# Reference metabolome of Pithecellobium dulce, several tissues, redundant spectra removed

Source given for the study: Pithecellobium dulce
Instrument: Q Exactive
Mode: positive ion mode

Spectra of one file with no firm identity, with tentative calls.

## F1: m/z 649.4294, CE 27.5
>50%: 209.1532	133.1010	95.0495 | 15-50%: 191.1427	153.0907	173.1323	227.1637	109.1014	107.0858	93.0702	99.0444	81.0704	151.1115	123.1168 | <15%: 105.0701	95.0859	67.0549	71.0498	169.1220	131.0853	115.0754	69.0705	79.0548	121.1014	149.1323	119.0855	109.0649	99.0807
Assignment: Candidate ion formulas, none certain: C37H61O9+ (100% of fragment height). If right, neutral C37H60O9, [M+H]+. Assuming C37H61O9+: peaks explained: 227.1637 C13H23O3+, 209.1532 C13H21O2+, 191.1427 C13H19O+, 173.1323 C13H17+, 169.1220 C10H17O2+, 153.0907 C9H13O2+, 151.1115 C10H15O+, 149.1323 C11H17+, 133.1010 C10H13+, 131.0853 C10H11+, 123.1168 C9H15+, 121.1014 C9H13+, 119.0855 C9H11+, 115.0754 C6H11O2+, 109.1014 C8H13+, 109.0649 C7H9O+, 107.0858 C8H11+, 105.0701 C8H9+, 99.0807 C6H11O+, 99.0444 C5H7O2+, 95.0859 C7H11+, 95.0495 C6H7O+, 93.0702 C7H9+, 81.0704 C6H9+, 79.0548 C6H7+, 71.0498 C4H7O+, 69.0705 C5H9+, 67.0549 C5H7+. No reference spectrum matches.

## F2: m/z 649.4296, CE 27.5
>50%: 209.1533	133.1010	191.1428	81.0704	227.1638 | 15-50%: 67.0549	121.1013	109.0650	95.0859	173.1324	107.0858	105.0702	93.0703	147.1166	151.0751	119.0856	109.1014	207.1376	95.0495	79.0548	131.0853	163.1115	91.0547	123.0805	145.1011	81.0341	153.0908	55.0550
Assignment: Candidate ion formulas, none certain: C37H61O9+ (100% of fragment height). If right, neutral C37H60O9, [M+H]+. Assuming C37H61O9+: assigned ions: 227.1638 C13H23O3+, 209.1533 C13H21O2+, 207.1376 C13H19O2+, 191.1428 C13H19O+, 173.1324 C13H17+, 163.1115 C11H15O+, 153.0908 C9H13O2+, 151.0751 C9H11O2+, 147.1166 C11H15+, 145.1011 C11H13+, 133.1010 C10H13+, 131.0853 C10H11+, 123.0805 C8H11O+, 121.1013 C9H13+, 119.0856 C9H11+, 109.1014 C8H13+, 109.0650 C7H9O+, 107.0858 C8H11+, 105.0702 C8H9+, 95.0859 C7H11+, 95.0495 C6H7O+, 93.0703 C7H9+, 91.0547 C7H7+, 81.0704 C6H9+, 81.0341 C5H5O+, 79.0548 C6H7+, 67.0549 C5H7+, 55.0550 C4H7+. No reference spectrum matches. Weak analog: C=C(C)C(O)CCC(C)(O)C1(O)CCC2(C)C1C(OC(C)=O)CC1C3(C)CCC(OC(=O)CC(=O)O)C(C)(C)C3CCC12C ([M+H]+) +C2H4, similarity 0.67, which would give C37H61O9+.

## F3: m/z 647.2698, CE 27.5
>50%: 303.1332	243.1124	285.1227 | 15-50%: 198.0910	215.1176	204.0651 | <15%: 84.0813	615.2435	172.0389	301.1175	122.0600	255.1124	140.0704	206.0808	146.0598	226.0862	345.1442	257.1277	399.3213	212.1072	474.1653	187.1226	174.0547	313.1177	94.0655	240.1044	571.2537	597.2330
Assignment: Ion formula probably C34H39N4O9+.
Peak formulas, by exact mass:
m/z 84.0813 C5H10N+
m/z 122.0600 C7H8NO+
m/z 140.0704 C7H10NO2+
m/z 146.0598 C9H8NO+
m/z 172.0389 C10H6NO2+
m/z 198.0910 C13H12NO+
m/z 204.0651 C11H10NO3+
m/z 206.0808 C11H12NO3+
m/z 212.1072 C14H14NO+
m/z 215.1176 C13H15N2O+
m/z 226.0862 C14H12NO2+
m/z 243.1124 C14H15N2O2+
m/z 255.1124 C15H15N2O2+
m/z 257.1277 C15H17N2O2+
m/z 285.1227 C16H17N2O3+
m/z 301.1175 C16H17N2O4+
m/z 303.1332 C16H19N2O4+
m/z 345.1442 C18H21N2O5+
m/z 615.2435 C33H35N4O8+ loss of CH4O

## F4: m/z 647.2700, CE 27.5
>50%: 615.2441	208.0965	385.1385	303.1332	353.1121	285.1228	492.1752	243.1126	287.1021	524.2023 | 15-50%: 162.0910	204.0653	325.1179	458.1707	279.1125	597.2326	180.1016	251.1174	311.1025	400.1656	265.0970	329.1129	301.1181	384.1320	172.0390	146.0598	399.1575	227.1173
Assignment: Precursor loses CH4O to 615.2441. Formula: undetermined. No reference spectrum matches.

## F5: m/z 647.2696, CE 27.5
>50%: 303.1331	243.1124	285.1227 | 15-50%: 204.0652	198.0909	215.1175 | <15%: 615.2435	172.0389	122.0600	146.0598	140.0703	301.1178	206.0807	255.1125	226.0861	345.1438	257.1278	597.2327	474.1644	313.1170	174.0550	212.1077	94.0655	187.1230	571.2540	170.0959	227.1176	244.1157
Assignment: Ion formula probably C34H39N4O9+.
Peak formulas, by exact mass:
m/z 122.0600 C7H8NO+
m/z 140.0703 C7H10NO2+
m/z 146.0598 C9H8NO+
m/z 172.0389 C10H6NO2+
m/z 174.0550 C10H8NO2+
m/z 198.0909 C13H12NO+
m/z 204.0652 C11H10NO3+
m/z 206.0807 C11H12NO3+
m/z 212.1077 C14H14NO+
m/z 215.1175 C13H15N2O+
m/z 226.0861 C14H12NO2+
m/z 243.1124 C14H15N2O2+
m/z 255.1125 C15H15N2O2+
m/z 257.1278 C15H17N2O2+
m/z 285.1227 C16H17N2O3+
m/z 301.1178 C16H17N2O4+
m/z 303.1331 C16H19N2O4+
m/z 345.1438 C18H21N2O5+
m/z 597.2327 C33H33N4O7+ loss of CH6O2
m/z 615.2435 C33H35N4O8+ loss of CH4O

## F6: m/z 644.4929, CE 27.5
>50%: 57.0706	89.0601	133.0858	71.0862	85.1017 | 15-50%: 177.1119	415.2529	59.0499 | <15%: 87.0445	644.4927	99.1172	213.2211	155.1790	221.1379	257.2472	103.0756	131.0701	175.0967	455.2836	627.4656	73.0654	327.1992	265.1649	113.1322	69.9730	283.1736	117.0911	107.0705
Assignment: Tentatively CCCCCCCCCCCCOCCOCCOCCOCCOCCOCCOCCOCCOCCOCCO or a related isomer (C32H66O11, [M+NH4]+). Class: Organooxygen compounds.
Ranked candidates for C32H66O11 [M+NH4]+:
CCCCCCCCCCCCOCCOCCOCCOCCOCCOCCOCCOCCOCCOCCO, p=52%
other, p=48%
Peak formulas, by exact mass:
m/z 57.0706 C4H9+
m/z 59.0499 C3H7O+
m/z 71.0862 C5H11+
m/z 73.0654 C4H9O+
m/z 85.1017 C6H13+
m/z 87.0445 C4H7O2+
m/z 89.0601 C4H9O2+
m/z 99.1172 C7H15+
m/z 103.0756 C5H11O2+
m/z 131.0701 C6H11O3+
m/z 133.0858 C6H13O3+
m/z 155.1790 C11H23+
m/z 175.0967 C8H15O4+
m/z 177.1119 C8H17O4+
m/z 213.2211 C14H29O+
m/z 221.1379 C10H21O5+
m/z 257.2472 C16H33O2+
m/z 415.2529 C18H39O10+
m/z 644.4927 precursor

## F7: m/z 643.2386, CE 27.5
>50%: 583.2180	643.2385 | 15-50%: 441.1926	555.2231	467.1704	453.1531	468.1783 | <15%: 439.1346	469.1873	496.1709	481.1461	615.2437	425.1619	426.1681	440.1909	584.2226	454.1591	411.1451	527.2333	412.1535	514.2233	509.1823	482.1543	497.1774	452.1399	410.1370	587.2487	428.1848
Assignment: C34H35N4O9+; most likely C34H34N4O9 as [M+H]+. No structure assigned.
Peak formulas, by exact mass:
m/z 425.1619 C25H21N4O3+
m/z 439.1346 C31H19O3+
m/z 496.1709 C25H26N3O8+ loss of C9H9NO
m/z 555.2231 C31H31N4O6+ loss of C3H4O3
m/z 583.2180 C32H31N4O7+ loss of C2H4O2
m/z 615.2437 C33H35N4O8+ loss of CO
m/z 643.2385 precursor

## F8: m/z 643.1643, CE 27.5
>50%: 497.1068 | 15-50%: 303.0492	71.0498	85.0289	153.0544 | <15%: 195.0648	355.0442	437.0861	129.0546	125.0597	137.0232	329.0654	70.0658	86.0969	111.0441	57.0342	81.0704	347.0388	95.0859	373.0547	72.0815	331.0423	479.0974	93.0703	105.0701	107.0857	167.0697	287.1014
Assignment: Precursor loses C6H10O4 to 497.1068. Candidate ion formulas, none certain: C31H31O15+ (90% of fragment height). If right, neutral C31H30O15, [M+H]+. Assuming C31H31O15+: assigned ions: 497.1068 C25H21O11+, 437.0861 C23H17O9+, 373.0547 C18H13O9+, 355.0442 C18H11O8+, 347.0388 C16H11O9+, 329.0654 C17H13O7+, 303.0492 C15H11O7+, 195.0648 C10H11O4+, 153.0544 C8H9O3+, 137.0232 C7H5O3+, 129.0546 C6H9O3+, 125.0597 C7H9O2+, 111.0441 C6H7O2+, 95.0859 C7H11+, 85.0289 C4H5O2+, 81.0704 C6H9+, 71.0498 C4H7O+, 57.0342 C3H5O+. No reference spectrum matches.

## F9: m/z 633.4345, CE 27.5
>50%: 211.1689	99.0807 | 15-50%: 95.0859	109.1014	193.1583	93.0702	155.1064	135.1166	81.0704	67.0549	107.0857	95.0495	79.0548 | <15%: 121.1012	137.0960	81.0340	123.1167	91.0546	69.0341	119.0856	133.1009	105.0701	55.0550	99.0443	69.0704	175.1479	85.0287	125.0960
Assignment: Ion formula probably C37H61O8+.
Peak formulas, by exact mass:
m/z 55.0550 C4H7+
m/z 67.0549 C5H7+
m/z 69.0341 C4H5O+
m/z 69.0704 C5H9+
m/z 79.0548 C6H7+
m/z 81.0340 C5H5O+
m/z 81.0704 C6H9+
m/z 85.0287 C4H5O2+
m/z 91.0546 C7H7+
m/z 93.0702 C7H9+
m/z 95.0495 C6H7O+
m/z 95.0859 C7H11+
m/z 99.0443 C5H7O2+
m/z 99.0807 C6H11O+
m/z 105.0701 C8H9+
m/z 107.0857 C8H11+
m/z 109.1014 C8H13+
m/z 119.0856 C9H11+
m/z 121.1012 C9H13+
m/z 123.1167 C9H15+
m/z 125.0960 C8H13O+
m/z 133.1009 C10H13+
m/z 135.1166 C10H15+
m/z 137.0960 C9H13O+
m/z 155.1064 C9H15O2+
m/z 175.1479 C13H19+
m/z 193.1583 C13H21O+
m/z 211.1689 C13H23O2+

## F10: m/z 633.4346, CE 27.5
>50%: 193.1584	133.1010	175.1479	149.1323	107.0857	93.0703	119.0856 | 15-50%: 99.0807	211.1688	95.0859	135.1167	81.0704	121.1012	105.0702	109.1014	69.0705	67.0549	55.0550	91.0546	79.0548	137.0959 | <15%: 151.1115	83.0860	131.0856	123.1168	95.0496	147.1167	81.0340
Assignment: Ion formula probably C37H61O8+.
Peak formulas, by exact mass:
m/z 55.0550 C4H7+
m/z 67.0549 C5H7+
m/z 69.0705 C5H9+
m/z 79.0548 C6H7+
m/z 81.0340 C5H5O+
m/z 81.0704 C6H9+
m/z 83.0860 C6H11+
m/z 91.0546 C7H7+
m/z 93.0703 C7H9+
m/z 95.0496 C6H7O+
m/z 95.0859 C7H11+
m/z 99.0807 C6H11O+
m/z 105.0702 C8H9+
m/z 107.0857 C8H11+
m/z 109.1014 C8H13+
m/z 119.0856 C9H11+
m/z 121.1012 C9H13+
m/z 123.1168 C9H15+
m/z 131.0856 C10H11+
m/z 133.1010 C10H13+
m/z 135.1167 C10H15+
m/z 137.0959 C9H13O+
m/z 147.1167 C11H15+
m/z 149.1323 C11H17+
m/z 151.1115 C10H15O+
m/z 175.1479 C13H19+
m/z 193.1584 C13H21O+
m/z 211.1688 C13H23O2+

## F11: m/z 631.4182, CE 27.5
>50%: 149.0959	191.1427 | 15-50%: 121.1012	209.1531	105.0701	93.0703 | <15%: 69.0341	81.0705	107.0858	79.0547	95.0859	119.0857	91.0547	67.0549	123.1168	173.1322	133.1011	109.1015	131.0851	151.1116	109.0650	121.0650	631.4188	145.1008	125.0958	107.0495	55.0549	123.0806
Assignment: Candidate ion formulas, none certain: C37H59O8+ (100% of fragment height). If right, neutral C37H58O8, [M+H]+. Assuming C37H59O8+: assigned ions: 209.1531 C13H21O2+, 191.1427 C13H19O+, 173.1322 C13H17+, 151.1116 C10H15O+, 149.0959 C10H13O+, 145.1008 C11H13+, 133.1011 C10H13+, 131.0851 C10H11+, 125.0958 C8H13O+, 123.1168 C9H15+, 123.0806 C8H11O+, 121.1012 C9H13+, 121.0650 C8H9O+, 119.0857 C9H11+, 109.1015 C8H13+, 109.0650 C7H9O+, 107.0858 C8H11+, 107.0495 C7H7O+, 105.0701 C8H9+, 95.0859 C7H11+, 93.0703 C7H9+, 91.0547 C7H7+, 81.0705 C6H9+, 79.0547 C6H7+, 69.0341 C4H5O+, 67.0549 C5H7+, 55.0549 C4H7+. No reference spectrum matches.

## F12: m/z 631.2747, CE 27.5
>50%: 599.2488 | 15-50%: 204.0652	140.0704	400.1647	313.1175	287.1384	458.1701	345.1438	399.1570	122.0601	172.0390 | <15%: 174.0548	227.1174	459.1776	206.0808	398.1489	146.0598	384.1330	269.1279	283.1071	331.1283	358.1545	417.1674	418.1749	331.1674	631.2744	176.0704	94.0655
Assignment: Tentatively C=CC1=C(C)C(=Cc2[nH]c(C3c4[nH]c(CC5NC(=O)C(C)=C5CCO)c(C)c4C(=O)C3C(=O)OC)c(CCC(=O)O)c2C)NC1=O or a related isomer (C34H38N4O8, [M+H]+). Class: Tetrapyrroles and derivatives.
Ranked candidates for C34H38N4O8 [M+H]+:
C=CC1=C(C)C(=Cc2[nH]c(C3c4[nH]c(CC5NC(=O)C(C)=C5CCO)c(C)c4C(=O)C3C(=O)OC)c(CCC(=O)O)c2C)NC1=O, p=38%
C=CC1=C(C)C(c2[nH]c(C3c4[nH]c(Cc5[nH]c(C=O)c(C)c5CCO)c(C)c4C(=O)C3C(=O)OC)c(CCC(=O)O)c2C)NC1=O, p=6%
other, p=56%
Peak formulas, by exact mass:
m/z 94.0655 C6H8N+
m/z 122.0601 C7H8NO+
m/z 140.0704 C7H10NO2+
m/z 146.0598 C9H8NO+
m/z 172.0390 C10H6NO2+
m/z 174.0548 C10H8NO2+
m/z 176.0704 C10H10NO2+
m/z 204.0652 C11H10NO3+
m/z 206.0808 C11H12NO3+
m/z 227.1174 C14H15N2O+
m/z 269.1279 C16H17N2O2+
m/z 283.1071 C16H15N2O3+
m/z 287.1384 C16H19N2O3+
m/z 313.1175 C17H17N2O4+
m/z 331.1283 C17H19N2O5+
m/z 345.1438 C18H21N2O5+
m/z 358.1545 C22H20N3O2+
m/z 384.1330 C20H20N2O6+•
m/z 398.1489 C24H20N3O3+
m/z 399.1570 C21H23N2O6+
m/z 400.1647 C24H22N3O3+
m/z 417.1674 C21H25N2O7+
m/z 418.1749 C24H24N3O4+
m/z 458.1701 C26H24N3O5+ loss of C8H15NO3
m/z 459.1776 C23H27N2O8+ loss of C11H12N2
m/z 599.2488 C33H35N4O7+ loss of CH4O
m/z 631.2744 precursor

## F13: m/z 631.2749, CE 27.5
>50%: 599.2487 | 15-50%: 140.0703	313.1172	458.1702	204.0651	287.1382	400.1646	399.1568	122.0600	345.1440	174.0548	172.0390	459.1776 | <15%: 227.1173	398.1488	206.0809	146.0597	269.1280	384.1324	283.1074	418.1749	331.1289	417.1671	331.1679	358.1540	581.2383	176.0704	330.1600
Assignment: Tentatively C=CC1=C(C)C(=Cc2[nH]c(C3c4[nH]c(CC5NC(=O)C(C)=C5CCO)c(C)c4C(=O)C3C(=O)OC)c(CCC(=O)O)c2C)NC1=O or a related isomer (C34H38N4O8, [M+H]+). Class: Tetrapyrroles and derivatives.
Ranked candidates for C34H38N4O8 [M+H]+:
C=CC1=C(C)C(=Cc2[nH]c(C3c4[nH]c(CC5NC(=O)C(C)=C5CCO)c(C)c4C(=O)C3C(=O)OC)c(CCC(=O)O)c2C)NC1=O, p=38%
C=CC1=C(C)C(c2[nH]c(C3c4[nH]c(Cc5[nH]c(C=O)c(C)c5CCO)c(C)c4C(=O)C3C(=O)OC)c(CCC(=O)O)c2C)NC1=O, p=6%
other, p=56%
Peak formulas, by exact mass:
m/z 122.0600 C7H8NO+
m/z 140.0703 C7H10NO2+
m/z 146.0597 C9H8NO+
m/z 172.0390 C10H6NO2+
m/z 174.0548 C10H8NO2+
m/z 176.0704 C10H10NO2+
m/z 204.0651 C11H10NO3+
m/z 206.0809 C11H12NO3+
m/z 227.1173 C14H15N2O+
m/z 269.1280 C16H17N2O2+
m/z 283.1074 C16H15N2O3+
m/z 287.1382 C16H19N2O3+
m/z 313.1172 C14H19NO7+•
m/z 330.1600 C21H20N3O+
m/z 331.1289 C17H19N2O5+
m/z 345.1440 C18H21N2O5+
m/z 358.1540 C22H20N3O2+
m/z 384.1324 C20H20N2O6+•
m/z 398.1488 C24H20N3O3+
m/z 399.1568 C21H23N2O6+
m/z 400.1646 C24H22N3O3+
m/z 417.1671 C21H25N2O7+
m/z 458.1702 C26H24N3O5+ loss of C8H15NO3
m/z 459.1776 C23H27N2O8+ loss of C11H12N2
m/z 581.2383 C33H33N4O6+ loss of CH6O2
m/z 599.2487 C33H35N4O7+ loss of CH4O

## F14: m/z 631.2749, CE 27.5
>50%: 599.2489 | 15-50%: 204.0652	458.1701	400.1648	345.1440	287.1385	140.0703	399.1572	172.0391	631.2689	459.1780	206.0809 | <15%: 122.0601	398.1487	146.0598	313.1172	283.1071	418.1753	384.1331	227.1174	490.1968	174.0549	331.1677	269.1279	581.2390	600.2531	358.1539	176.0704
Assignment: Tentatively C=CC1=C(C)C(=Cc2[nH]c(C3c4[nH]c(CC5NC(=O)C(C)=C5CCO)c(C)c4C(=O)C3C(=O)OC)c(CCC(=O)O)c2C)NC1=O or a related isomer (C34H38N4O8, [M+H]+). Class: Tetrapyrroles and derivatives.
Ranked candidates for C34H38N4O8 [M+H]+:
C=CC1=C(C)C(=Cc2[nH]c(C3c4[nH]c(CC5NC(=O)C(C)=C5CCO)c(C)c4C(=O)C3C(=O)OC)c(CCC(=O)O)c2C)NC1=O, p=38%
C=CC1=C(C)C(c2[nH]c(C3c4[nH]c(Cc5[nH]c(C=O)c(C)c5CCO)c(C)c4C(=O)C3C(=O)OC)c(CCC(=O)O)c2C)NC1=O, p=6%
other, p=56%
Peak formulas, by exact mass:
m/z 122.0601 C7H8NO+
m/z 140.0703 C7H10NO2+
m/z 146.0598 C9H8NO+
m/z 172.0391 C10H6NO2+
m/z 174.0549 C10H8NO2+
m/z 176.0704 C10H10NO2+
m/z 204.0652 C11H10NO3+
m/z 206.0809 C11H12NO3+
m/z 227.1174 C14H15N2O+
m/z 269.1279 C16H17N2O2+
m/z 283.1071 C16H15N2O3+
m/z 287.1385 C16H19N2O3+
m/z 313.1172 C14H19NO7+•
m/z 345.1440 C18H21N2O5+
m/z 384.1331 C23H18N3O3+
m/z 398.1487 C21H22N2O6+•
m/z 399.1572 C24H21N3O3+•
m/z 400.1648 C24H22N3O3+
m/z 418.1753 C24H24N3O4+
m/z 458.1701 C26H24N3O5+ loss of C8H15NO3
m/z 459.1780 C23H27N2O8+ loss of C11H12N2
m/z 490.1968 C27H28N3O6+ loss of C7H11NO2
m/z 581.2390 C33H33N4O6+ loss of CH6O2
m/z 599.2489 C33H35N4O7+ loss of CH4O

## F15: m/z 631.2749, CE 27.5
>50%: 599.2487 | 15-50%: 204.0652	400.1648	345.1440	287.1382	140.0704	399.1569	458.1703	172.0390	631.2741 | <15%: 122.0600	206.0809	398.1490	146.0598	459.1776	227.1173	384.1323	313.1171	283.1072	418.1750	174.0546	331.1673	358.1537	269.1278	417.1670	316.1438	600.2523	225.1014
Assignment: Tentatively C=CC1=C(C)C(=Cc2[nH]c(C3c4[nH]c(CC5NC(=O)C(C)=C5CCO)c(C)c4C(=O)C3C(=O)OC)c(CCC(=O)O)c2C)NC1=O or a related isomer (C34H38N4O8, [M+H]+). Class: Tetrapyrroles and derivatives.
Ranked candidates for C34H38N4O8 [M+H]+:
C=CC1=C(C)C(=Cc2[nH]c(C3c4[nH]c(CC5NC(=O)C(C)=C5CCO)c(C)c4C(=O)C3C(=O)OC)c(CCC(=O)O)c2C)NC1=O, p=38%
C=CC1=C(C)C(c2[nH]c(C3c4[nH]c(Cc5[nH]c(C=O)c(C)c5CCO)c(C)c4C(=O)C3C(=O)OC)c(CCC(=O)O)c2C)NC1=O, p=6%
other, p=56%
Peak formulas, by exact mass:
m/z 122.0600 C7H8NO+
m/z 140.0704 C7H10NO2+
m/z 146.0598 C9H8NO+
m/z 172.0390 C10H6NO2+
m/z 174.0546 C10H8NO2+
m/z 204.0652 C11H10NO3+
m/z 206.0809 C11H12NO3+
m/z 227.1173 C14H15N2O+
m/z 269.1278 C16H17N2O2+
m/z 283.1072 C16H15N2O3+
m/z 287.1382 C16H19N2O3+
m/z 316.1438 C20H18N3O+
m/z 345.1440 C18H21N2O5+
m/z 398.1490 C24H20N3O3+
m/z 399.1569 C21H23N2O6+
m/z 400.1648 C24H22N3O3+
m/z 417.1670 C21H25N2O7+
m/z 418.1750 C24H24N3O4+
m/z 458.1703 C26H24N3O5+ loss of C8H15NO3
m/z 459.1776 C23H27N2O8+ loss of C11H12N2
m/z 599.2487 C33H35N4O7+ loss of CH4O
m/z 631.2741 precursor

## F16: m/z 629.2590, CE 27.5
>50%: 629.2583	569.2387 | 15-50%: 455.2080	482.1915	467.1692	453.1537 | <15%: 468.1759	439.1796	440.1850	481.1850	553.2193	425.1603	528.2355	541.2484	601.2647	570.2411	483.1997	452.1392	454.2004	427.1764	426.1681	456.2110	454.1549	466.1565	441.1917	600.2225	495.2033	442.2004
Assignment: Ion formula probably C34H37N4O8+.
Peak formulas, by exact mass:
m/z 439.1796 C31H23N2O+ loss of C3H14N2O7
m/z 440.1850 C28H26NO4+ loss of C6H11N3O4
m/z 468.1759 C24H26N3O7+ loss of C10H11NO
m/z 482.1915 C25H28N3O7+ loss of C9H9NO
m/z 569.2387 C32H33N4O6+ loss of C2H4O2
m/z 601.2647 C33H37N4O7+ loss of CO
m/z 629.2583 precursor

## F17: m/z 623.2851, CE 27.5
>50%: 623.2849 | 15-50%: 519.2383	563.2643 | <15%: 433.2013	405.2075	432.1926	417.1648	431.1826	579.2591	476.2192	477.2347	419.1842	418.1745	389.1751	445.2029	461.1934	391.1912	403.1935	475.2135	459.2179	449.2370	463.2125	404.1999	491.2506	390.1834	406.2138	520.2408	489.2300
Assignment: Ion formula probably C36H39N4O6+.
Peak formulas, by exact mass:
m/z 417.1648 C33H21+
m/z 432.1926 C25H26N3O4+ loss of C11H13NO2
m/z 461.1934 C26H27N3O5+•
m/z 476.2192 C27H30N3O5+ loss of C9H9NO
m/z 477.2347 C35H29N2+ loss of CH10N2O6
m/z 489.2300 C31H29N4O2+ loss of C5H10O4
m/z 519.2383 C32H31N4O3+ loss of C4H8O3
m/z 563.2643 C34H35N4O4+ loss of C2H4O2
m/z 579.2591 C34H35N4O5+ loss of C2H4O
m/z 623.2849 precursor

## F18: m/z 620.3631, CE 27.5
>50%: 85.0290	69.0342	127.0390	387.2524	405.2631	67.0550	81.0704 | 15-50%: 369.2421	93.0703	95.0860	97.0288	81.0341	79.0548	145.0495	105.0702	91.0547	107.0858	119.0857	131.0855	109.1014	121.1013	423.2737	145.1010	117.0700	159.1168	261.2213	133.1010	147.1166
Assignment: Tentatively CCC=CCC=CCC=CCCCCCCCC(=O)OCC1OC(CO)(OC2OC(CO)C(O)C(O)C2O)C(O)C1O or a related isomer (C30H50O12, [M+NH4]+).
Ranked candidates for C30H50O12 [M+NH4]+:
CCC=CCC=CCC=CCCCCCCCC(=O)OCC1OC(CO)(OC2OC(CO)C(O)C(O)C2O)C(O)C1O, p=7%
CCC=CCC=CCC=CCCCCCCCC(=O)OCC1OC(OC2(CO)OC(CO)C(O)C2O)C(O)C(O)C1O, p=7%
CCC=CCC=CCC=CCCCCCCCC(=O)OCC1(OC2OC(CO)C(O)C(O)C2O)OC(CO)C(O)C1O, p=7%
other, p=79%
Peak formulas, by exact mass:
m/z 67.0550 C5H7+
m/z 69.0342 C4H5O+
m/z 79.0548 C6H7+
m/z 81.0341 C5H5O+
m/z 81.0704 C6H9+
m/z 85.0290 C4H5O2+
m/z 91.0547 C7H7+
m/z 93.0703 C7H9+
m/z 95.0860 C7H11+
m/z 97.0288 C5H5O2+
m/z 105.0702 C8H9+
m/z 107.0858 C8H11+
m/z 109.1014 C8H13+
m/z 117.0700 C9H9+
m/z 119.0857 C9H11+
m/z 121.1013 C9H13+
m/z 127.0390 C6H7O3+
m/z 131.0855 C10H11+
m/z 133.1010 C10H13+
m/z 145.0495 C6H9O4+
m/z 145.1010 C11H13+
m/z 147.1166 C11H15+
m/z 159.1168 C12H15+
m/z 261.2213 C18H29O+
m/z 423.2737 C24H39O6+ loss of C6H15NO6

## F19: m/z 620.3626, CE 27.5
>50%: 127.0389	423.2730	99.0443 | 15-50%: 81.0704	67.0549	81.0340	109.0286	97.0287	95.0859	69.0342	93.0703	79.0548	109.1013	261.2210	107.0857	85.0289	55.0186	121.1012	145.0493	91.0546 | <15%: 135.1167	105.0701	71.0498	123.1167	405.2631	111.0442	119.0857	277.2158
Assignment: Tentatively CCC=CCC=CCC=CCCCCCCCC(=O)OCC1OC(CO)(OC2OC(CO)C(O)C(O)C2O)C(O)C1O or a related isomer (C30H50O12, [M+NH4]+).
Ranked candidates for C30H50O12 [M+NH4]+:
CCC=CCC=CCC=CCCCCCCCC(=O)OCC1OC(CO)(OC2OC(CO)C(O)C(O)C2O)C(O)C1O, p=8%
CCC=CCC=CCC=CCCCCCCCC(=O)OCC1OC(OC2(CO)OC(CO)C(O)C2O)C(O)C(O)C1O, p=7%
CCC=CCC=CCC=CCCCCCCCC(=O)OCC1(OC2OC(CO)C(O)C(O)C2O)OC(CO)C(O)C1O, p=7%
other, p=78%
Peak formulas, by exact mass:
m/z 55.0186 C3H3O+
m/z 67.0549 C5H7+
m/z 69.0342 C4H5O+
m/z 71.0498 C4H7O+
m/z 79.0548 C6H7+
m/z 81.0340 C5H5O+
m/z 81.0704 C6H9+
m/z 85.0289 C4H5O2+
m/z 91.0546 C7H7+
m/z 93.0703 C7H9+
m/z 95.0859 C7H11+
m/z 97.0287 C5H5O2+
m/z 99.0443 C5H7O2+
m/z 105.0701 C8H9+
m/z 107.0857 C8H11+
m/z 109.0286 C6H5O2+
m/z 109.1013 C8H13+
m/z 111.0442 C6H7O2+
m/z 119.0857 C9H11+
m/z 121.1012 C9H13+
m/z 123.1167 C9H15+
m/z 127.0389 C6H7O3+
m/z 135.1167 C10H15+
m/z 145.0493 C6H9O4+
m/z 261.2210 C18H29O+
m/z 277.2158 C18H29O2+
m/z 423.2730 C24H39O6+ loss of C6H15NO6
